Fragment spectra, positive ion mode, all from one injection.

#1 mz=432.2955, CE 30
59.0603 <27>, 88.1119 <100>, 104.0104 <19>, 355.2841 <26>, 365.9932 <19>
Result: Ion formula probably C22H42NO7+. This scan alone may not settle the call. The spectrum may be mixed. Retention time: 16.7 min.
Assigned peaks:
m/z 88.1119 C5H14N+
m/z 355.2841 C21H39O4+ (loss of CH3NO3)

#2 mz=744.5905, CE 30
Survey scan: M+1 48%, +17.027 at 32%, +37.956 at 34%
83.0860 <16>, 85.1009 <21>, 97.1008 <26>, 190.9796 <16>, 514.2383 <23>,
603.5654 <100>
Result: Ion formula probably C42H83NO7P+. Retention time: 16.7 min.

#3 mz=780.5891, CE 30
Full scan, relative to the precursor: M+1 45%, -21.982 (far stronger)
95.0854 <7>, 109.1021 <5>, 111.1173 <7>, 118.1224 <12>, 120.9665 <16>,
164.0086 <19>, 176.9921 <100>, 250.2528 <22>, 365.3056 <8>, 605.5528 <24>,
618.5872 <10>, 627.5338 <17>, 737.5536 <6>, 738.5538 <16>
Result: Tentatively the lipid PE O-38:2 (C43H84NO7P, [M+Na]+). Another ion of the same compound would help confirm this. Retention time: 16.7 min.
Assigned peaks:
m/z 95.0854 C7H11+
m/z 111.1173 C8H15+
m/z 118.1224 C6H16NO+
m/z 164.0086 C2H8NNaO4P+
m/z 176.9921 C3H7NaO5P+
m/z 250.2528 C17H32N+
m/z 605.5528 C42H71NO+•
m/z 627.5338 C41H71O4+

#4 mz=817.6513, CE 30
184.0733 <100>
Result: [M+H]+ of PC 38:1, C46H90NO8P. What was isolated is the M+1 isotope of that ion. The spectrum may be mixed. Retention time: 16.7 min.

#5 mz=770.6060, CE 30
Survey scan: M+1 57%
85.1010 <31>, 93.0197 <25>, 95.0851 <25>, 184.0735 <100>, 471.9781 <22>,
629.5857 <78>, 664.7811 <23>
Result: Ion formula probably C44H85NO7P+. Retention time: 16.8 min.
Assigned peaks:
m/z 85.1010 C6H13+
m/z 95.0851 C7H11+
m/z 184.0735 C5H15NO4P+
m/z 629.5857 C42H77O3+

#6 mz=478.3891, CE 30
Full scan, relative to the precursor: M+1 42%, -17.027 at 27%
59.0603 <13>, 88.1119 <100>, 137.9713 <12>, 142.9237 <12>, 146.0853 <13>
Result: Ion formula probably C29H52NO4+. Class: Steroids and steroid derivatives. Retention time: 16.8 min.
Assigned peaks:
m/z 88.1119 C5H14N+

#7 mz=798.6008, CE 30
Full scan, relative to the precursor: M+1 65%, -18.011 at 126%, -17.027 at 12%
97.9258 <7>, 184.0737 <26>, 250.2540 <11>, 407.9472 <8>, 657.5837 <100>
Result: Composition C45H85NO8P+; not identified further. Retention time: 16.7 min.

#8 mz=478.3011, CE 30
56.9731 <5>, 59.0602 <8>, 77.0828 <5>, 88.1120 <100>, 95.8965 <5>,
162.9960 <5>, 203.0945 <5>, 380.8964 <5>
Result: By mass alone: 88.1120 C5H14N+, 59.0602 C2H7N2+. No confident formula. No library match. The spectrum may be mixed. Retention time: 16.7 min.

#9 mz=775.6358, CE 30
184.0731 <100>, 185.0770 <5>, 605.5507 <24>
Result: Probably SM 38:1;O3, C43H88N2O7P, as [M]+. The spectrum may be mixed. Retention time: 16.7 min.
Assigned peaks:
m/z 184.0731 C5H15NO4P+
m/z 605.5507 C39H73O4+

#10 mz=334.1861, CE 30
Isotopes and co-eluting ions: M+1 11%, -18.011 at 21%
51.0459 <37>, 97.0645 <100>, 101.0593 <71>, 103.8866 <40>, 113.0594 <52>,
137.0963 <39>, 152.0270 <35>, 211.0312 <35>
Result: Ion formula probably C15H28NO7+. Retention time: 16.7 min.
Assigned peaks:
m/z 97.0645 C6H9O+
m/z 101.0593 C5H9O2+
m/z 113.0594 C6H9O2+
m/z 137.0963 C9H13O+

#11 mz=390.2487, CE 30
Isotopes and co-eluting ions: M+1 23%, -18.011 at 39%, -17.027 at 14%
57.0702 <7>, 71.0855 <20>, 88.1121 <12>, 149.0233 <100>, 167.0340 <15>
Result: By mass alone: 88.1121 C5H14N+, 71.0855 C5H11+, 57.0702 C4H9+. No confident formula. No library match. Retention time: 16.7 min.

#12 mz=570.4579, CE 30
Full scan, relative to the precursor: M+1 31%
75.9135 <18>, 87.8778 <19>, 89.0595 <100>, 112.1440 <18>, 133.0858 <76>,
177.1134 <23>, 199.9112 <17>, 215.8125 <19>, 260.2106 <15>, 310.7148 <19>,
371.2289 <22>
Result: C29H64NO9+; most likely C29H60O9 as [M+NH4]+. No structure assigned. This scan alone may not settle the call. Retention time: 16.8 min.
Assigned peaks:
m/z 89.0595 C4H9O2+
m/z 133.0858 C6H13O3+
Ranked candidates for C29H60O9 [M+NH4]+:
CCCCCCCCCCCCCOCCOCCOCCOCCOCCOCCOCCOCCO 0.30
CCCCCCCCCCCC(C)OCCOCCOCCOCCOCCOCCOCCOCCO 0.04
CC(C)CCCCCCCCCCOCCOCCOCCOCCOCCOCCOCCOCCO 0.03
none of these 0.63

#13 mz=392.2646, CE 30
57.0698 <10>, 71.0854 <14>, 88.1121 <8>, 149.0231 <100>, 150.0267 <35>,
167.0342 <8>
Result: Ion formula probably C19H38NO7+. The call may need more than this one scan. The spectrum may be mixed. Retention time: 16.7 min.
Assigned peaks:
m/z 57.0698 C4H9+
m/z 71.0854 C5H11+
m/z 149.0231 C8H5O3+
m/z 167.0342 C8H7O4+

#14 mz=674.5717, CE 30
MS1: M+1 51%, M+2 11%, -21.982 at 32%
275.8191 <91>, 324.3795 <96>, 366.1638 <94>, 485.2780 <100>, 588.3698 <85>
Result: Ion formula probably C42H76NO5+. This scan alone may not settle the call. Much of the strong signal is not assigned to this ion. Retention time: 16.7 min.

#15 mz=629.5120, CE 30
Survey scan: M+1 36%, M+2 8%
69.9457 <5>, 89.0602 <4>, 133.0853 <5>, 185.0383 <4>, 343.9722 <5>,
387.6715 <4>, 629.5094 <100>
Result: Composition C38H70NaO5+; not identified further. Another ion of the same compound would help confirm this. Retention time: 16.7 min.

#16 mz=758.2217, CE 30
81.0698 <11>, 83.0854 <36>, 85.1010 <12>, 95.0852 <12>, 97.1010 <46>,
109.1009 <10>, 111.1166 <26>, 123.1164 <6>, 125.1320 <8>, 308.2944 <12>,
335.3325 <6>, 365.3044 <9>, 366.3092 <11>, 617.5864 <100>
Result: Likely siloxane background ion. This scan alone may not settle the call. The spectrum may be mixed. Retention time: 16.7 min.

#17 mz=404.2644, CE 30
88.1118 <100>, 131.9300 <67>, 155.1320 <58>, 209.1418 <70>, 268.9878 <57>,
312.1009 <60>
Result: Ion formula probably C20H38NO7+. This scan alone may not settle the call. The spectrum may be mixed. Retention time: 16.8 min.

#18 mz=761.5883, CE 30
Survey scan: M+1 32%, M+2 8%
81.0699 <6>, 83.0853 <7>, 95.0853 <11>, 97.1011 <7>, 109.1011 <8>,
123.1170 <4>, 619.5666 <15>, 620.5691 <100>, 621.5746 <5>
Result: Composition C42H83NO8P+; not identified further. What was isolated is the M+1 isotope of that ion. Retention time: 16.7 min.

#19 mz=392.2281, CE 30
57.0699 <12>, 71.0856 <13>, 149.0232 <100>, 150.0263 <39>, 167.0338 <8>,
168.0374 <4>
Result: Ion formula probably C18H34NO8+. The call may need more than this one scan. The spectrum may be mixed. Retention time: 16.8 min.
Assigned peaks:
m/z 57.0699 C4H9+
m/z 71.0856 C5H11+
m/z 149.0232 C8H5O3+
m/z 167.0338 C8H7O4+

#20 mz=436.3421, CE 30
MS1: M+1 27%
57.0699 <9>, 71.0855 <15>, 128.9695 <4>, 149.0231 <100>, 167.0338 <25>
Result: C26H46NO4+; most likely C26H42O4 as [M+NH4]+. No structure assigned. Class: Benzene and substituted derivatives. Retention time: 16.7 min.
Assigned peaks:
m/z 57.0699 C4H9+
m/z 71.0855 C5H11+
m/z 149.0231 C8H5O3+
m/z 167.0338 C8H7O4+
Ranked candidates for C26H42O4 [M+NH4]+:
Dinonyl phthalate, CCCCCCCCCOC(=O)c1ccccc1C(=O)OCCCCCCCCC 0.11
Octyl decyl phthalate, CCCCCCCCCCOC(=O)c1ccccc1C(=O)OCCCCCCCC 0.05
1-O-heptyl 2-O-undecyl benzene-1,2-dicarboxylate, CCCCCCCCCCCOC(=O)c1ccccc1C(=O)OCCCCCCC 0.04
bis(2-ethylheptyl) benzene-1,2-dicarboxylate, CCCCCC(CC)COC(=O)c1ccccc1C(=O)OCC(CC)CCCCC 0.03
none of these 0.77

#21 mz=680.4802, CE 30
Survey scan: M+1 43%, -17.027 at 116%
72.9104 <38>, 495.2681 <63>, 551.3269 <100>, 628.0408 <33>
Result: Ion formula probably C42H67NO4P+. This scan alone may not settle the call. Retention time: 16.8 min.

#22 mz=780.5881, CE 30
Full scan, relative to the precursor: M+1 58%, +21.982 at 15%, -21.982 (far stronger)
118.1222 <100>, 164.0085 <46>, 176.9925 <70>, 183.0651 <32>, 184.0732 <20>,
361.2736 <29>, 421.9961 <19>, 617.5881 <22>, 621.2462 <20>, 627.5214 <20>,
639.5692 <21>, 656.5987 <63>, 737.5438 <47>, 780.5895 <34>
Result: Losses from the precursor: C2H8NO4P to 639.5692. By mass alone: 118.1222 C6H16NO+. No confident formula. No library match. Retention time: 16.8 min.

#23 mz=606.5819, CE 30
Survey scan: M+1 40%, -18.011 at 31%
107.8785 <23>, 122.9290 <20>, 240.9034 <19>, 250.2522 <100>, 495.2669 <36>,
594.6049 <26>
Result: Probably Cer 39:2;O2, C39H75NO3, as [M+H]+. Retention time: 16.8 min.

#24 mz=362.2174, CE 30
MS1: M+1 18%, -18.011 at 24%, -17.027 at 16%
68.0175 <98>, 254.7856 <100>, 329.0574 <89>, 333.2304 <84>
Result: Ion formula probably C17H32NO7+. This scan alone may not settle the call. Much of the strong signal is not assigned to this ion. Retention time: 16.7 min.

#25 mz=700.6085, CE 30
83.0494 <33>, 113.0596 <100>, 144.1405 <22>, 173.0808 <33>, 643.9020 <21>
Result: Ion formula probably C41H82NO7+. The spectrum may be mixed. Retention time: 16.7 min.
Assigned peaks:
m/z 83.0494 C5H7O+
m/z 113.0596 C6H9O2+
m/z 173.0808 C8H13O4+

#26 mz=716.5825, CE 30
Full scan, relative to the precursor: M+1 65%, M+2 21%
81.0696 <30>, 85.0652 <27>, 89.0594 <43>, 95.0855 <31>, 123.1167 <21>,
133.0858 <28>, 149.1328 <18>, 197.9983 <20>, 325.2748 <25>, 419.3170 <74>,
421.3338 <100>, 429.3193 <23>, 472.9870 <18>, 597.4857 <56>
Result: Composition C44H78NO6+; not identified further. Class: Glycerolipids. Retention time: 16.8 min.
Assigned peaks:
m/z 81.0696 C6H9+
m/z 85.0652 C5H9O+
m/z 95.0855 C7H11+
m/z 123.1167 C9H15+
m/z 149.1328 C11H17+
m/z 429.3193 C24H45O6+
m/z 597.4857 C39H65O4+

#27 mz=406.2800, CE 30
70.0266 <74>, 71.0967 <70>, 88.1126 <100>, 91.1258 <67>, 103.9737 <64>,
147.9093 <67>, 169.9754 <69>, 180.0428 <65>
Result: Ion formula probably C20H40NO7+. This scan alone may not settle the call. The spectrum may be mixed. Retention time: 16.8 min.

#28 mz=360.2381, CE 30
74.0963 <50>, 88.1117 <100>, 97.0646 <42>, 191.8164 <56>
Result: Ion formula probably C18H34NO6+. This scan alone may not settle the call. The spectrum may be mixed. Retention time: 16.7 min.
Assigned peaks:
m/z 74.0963 C4H12N+
m/z 88.1117 C5H14N+
m/z 97.0646 C6H9O+

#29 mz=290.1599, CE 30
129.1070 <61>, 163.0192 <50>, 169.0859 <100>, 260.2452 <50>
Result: Composition C13H24NO6+; not identified further. This scan alone may not settle the call. The spectrum may be mixed. Retention time: 16.8 min.

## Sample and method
Species: Caenorhabditis elegans
Instrument: Thermo Orbitrap ID-X Tribrid
Time: day 1 adult
Genotype: wild type
Material: whole worms (day 1 adults)
Medium: NGM plates with OP50, 51 mM NaCl
Method: positive mode lipidomics, C18
Run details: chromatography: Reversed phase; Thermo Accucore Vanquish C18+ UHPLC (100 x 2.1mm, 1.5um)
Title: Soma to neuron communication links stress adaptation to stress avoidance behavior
